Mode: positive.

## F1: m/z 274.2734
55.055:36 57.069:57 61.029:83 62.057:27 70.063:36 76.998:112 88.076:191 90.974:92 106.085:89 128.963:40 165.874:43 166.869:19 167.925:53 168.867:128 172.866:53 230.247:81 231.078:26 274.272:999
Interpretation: Composition C16H36NO2+; not identified further.

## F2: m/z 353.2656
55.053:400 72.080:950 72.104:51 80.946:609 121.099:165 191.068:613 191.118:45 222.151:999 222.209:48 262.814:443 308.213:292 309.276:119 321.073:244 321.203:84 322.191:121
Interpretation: Losses from the precursor: CO2 to 309.276. By mass alone: 72.080 C4H10N+, 55.053 C4H7+.

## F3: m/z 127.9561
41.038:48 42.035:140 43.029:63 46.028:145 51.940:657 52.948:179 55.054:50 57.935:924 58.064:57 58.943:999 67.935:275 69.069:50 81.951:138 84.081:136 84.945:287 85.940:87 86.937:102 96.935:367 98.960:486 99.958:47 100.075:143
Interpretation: Likely inorganic or metal-containing ion.

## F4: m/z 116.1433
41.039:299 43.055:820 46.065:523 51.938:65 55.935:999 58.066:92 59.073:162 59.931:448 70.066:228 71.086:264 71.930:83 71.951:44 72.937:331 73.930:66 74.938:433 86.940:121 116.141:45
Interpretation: C7H18N+; most likely C7H17N as [M+H]+. No structure assigned. Some main peaks are unassigned, so the spectrum may be mixed.

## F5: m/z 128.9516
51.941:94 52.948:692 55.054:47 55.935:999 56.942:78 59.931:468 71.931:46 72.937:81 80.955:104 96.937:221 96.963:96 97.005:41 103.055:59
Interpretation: Likely inorganic or metal-containing ion.

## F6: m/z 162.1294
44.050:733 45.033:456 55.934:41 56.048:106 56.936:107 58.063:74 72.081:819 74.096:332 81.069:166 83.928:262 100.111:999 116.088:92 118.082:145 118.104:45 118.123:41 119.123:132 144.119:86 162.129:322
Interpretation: Losses from the precursor: HNCO to 119.123. By mass alone: 100.111 C6H14N+, 74.096 C4H12N+, 72.081 C4H10N+, 44.050 C2H6N+.

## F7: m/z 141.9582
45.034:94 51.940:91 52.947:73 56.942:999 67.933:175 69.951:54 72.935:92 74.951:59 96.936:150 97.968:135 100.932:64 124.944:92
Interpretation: Likely inorganic or metal-containing ion.

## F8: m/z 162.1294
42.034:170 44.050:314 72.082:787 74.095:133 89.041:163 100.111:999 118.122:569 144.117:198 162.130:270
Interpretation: By mass alone: 100.111 C6H14N+, 44.050 C2H6N+, 42.034 C2H4N+.

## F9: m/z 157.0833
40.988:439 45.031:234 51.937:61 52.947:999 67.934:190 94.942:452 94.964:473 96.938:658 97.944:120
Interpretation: Likely inorganic or metal-containing ion. This scan alone may not settle the call.

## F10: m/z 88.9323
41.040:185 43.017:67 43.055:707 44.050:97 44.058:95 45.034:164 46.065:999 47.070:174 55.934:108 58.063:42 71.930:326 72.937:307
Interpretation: Likely iron adduct ion: FeHO2+.

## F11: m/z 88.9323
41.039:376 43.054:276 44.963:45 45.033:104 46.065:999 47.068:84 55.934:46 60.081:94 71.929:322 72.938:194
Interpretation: Likely iron adduct ion: FeHO2+.

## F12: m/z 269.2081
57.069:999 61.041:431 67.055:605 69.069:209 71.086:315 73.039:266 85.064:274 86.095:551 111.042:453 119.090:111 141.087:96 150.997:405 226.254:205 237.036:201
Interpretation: By mass alone: 71.086 C5H11+, 69.069 C5H9+, 57.069 C4H9+.

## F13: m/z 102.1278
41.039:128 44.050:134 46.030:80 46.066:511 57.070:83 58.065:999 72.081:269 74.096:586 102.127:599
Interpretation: Likely Triethylamine, CCN(CC)CC (C6H15N, [M+H]+).
Peak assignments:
- 102.127 C6H16N+ precursor
- 74.096 C4H12N+ loss of C2H4
- 72.081 C4H10N+ loss of C2H6
- 58.065 C3H8N+ loss of C3H8
- 57.070 C4H9+ loss of C2H7N
- 46.066 C2H8N+ loss of C4H8
- 44.050 C2H6N+ loss of C4H10
- 41.039 C3H5+ loss of C3H11N
Ranked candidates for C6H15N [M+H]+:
- 0.80 Triethylamine, CCN(CC)CC
- 0.20 none of these

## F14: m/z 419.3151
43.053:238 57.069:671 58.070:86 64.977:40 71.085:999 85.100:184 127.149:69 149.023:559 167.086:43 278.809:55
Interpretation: Tentatively Diisononyl phthalate, CC(C)CCCCCCOC(=O)c1ccccc1C(=O)OCCCCCCC(C)C or a related isomer (C26H42O4, [M+H]+).
Peak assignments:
- 149.023 C8H5O3+
- 85.100 C6H13+
- 71.085 C5H11+
- 57.069 C4H9+
- 43.053 C3H7+
Ranked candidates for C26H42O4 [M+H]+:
- 0.69 Diisononyl phthalate, CC(C)CCCCCCOC(=O)c1ccccc1C(=O)OCCCCCCC(C)C
- 0.08 Bis(3,5,5-trimethylhexyl) phthalate, CC(CCOC(=O)c1ccccc1C(=O)OCCC(C)CC(C)(C)C)CC(C)(C)C
- 0.23 none of these

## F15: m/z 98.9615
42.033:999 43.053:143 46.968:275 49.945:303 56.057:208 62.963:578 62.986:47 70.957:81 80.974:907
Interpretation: Likely inorganic or metal-containing ion.

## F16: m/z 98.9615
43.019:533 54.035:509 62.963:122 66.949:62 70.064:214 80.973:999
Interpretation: Likely inorganic or metal-containing ion.

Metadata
Species: Homo sapiens
Mass spectrometer: 6545 Q-TOF LC/MS
Project: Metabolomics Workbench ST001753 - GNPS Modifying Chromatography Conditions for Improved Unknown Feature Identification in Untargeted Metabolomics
Keywords: GNPS
